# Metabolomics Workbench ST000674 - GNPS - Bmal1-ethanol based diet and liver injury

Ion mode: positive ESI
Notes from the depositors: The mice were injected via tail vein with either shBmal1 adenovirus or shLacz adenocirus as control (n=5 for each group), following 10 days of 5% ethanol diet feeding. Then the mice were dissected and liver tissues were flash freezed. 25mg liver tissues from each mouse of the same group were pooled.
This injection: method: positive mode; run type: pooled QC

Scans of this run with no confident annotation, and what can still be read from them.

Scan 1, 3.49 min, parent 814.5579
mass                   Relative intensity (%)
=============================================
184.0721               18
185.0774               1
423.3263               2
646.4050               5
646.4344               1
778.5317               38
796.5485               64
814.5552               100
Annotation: Ion formula probably C44H81NO10P+. Class: Glycerophospholipids.
Fragment ions: 184.0721 C9H12O4+•; 646.4050 C33H61NO9P+; 796.5485 C44H79NO9P+ (loss of H2O); 814.5552 precursor

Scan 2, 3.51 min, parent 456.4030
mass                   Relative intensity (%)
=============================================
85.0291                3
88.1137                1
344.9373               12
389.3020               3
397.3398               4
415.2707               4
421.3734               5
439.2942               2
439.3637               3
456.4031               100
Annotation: Small ions: 85.0291 C4H5O2+.

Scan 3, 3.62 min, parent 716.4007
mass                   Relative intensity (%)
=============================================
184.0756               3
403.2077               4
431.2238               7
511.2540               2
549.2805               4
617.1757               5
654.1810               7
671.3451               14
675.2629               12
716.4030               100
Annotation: Neutral losses: C2H7N to 671.3451.

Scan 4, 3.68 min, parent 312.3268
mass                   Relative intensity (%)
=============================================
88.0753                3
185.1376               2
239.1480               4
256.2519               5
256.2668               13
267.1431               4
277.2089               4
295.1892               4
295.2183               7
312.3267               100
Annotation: Small ions: 88.0753 C4H10NO+.

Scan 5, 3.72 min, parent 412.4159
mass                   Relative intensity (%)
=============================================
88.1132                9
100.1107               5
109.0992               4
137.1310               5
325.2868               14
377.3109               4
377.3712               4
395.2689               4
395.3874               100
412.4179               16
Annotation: Ion formula probably C26H54NO2+. A better scan would help confirm this.
Fragment ions: 395.3874 C26H51O2+ (loss of NH3); 412.4179 precursor

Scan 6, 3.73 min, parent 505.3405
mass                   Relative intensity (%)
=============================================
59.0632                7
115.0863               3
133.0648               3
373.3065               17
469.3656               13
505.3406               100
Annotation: Neutral losses: HCl to 469.3656. Small ions: 115.0863 C5H11N2O+.

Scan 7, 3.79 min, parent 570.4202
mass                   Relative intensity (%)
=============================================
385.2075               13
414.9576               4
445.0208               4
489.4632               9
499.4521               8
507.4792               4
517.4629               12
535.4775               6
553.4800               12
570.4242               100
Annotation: Ion formula probably C28H60NO10+. This spectrum alone may not be enough to confirm it.

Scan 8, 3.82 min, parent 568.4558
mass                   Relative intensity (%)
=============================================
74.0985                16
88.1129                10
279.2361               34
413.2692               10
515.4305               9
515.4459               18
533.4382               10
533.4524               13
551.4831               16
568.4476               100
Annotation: Small ions: 88.1129 C5H14N+.
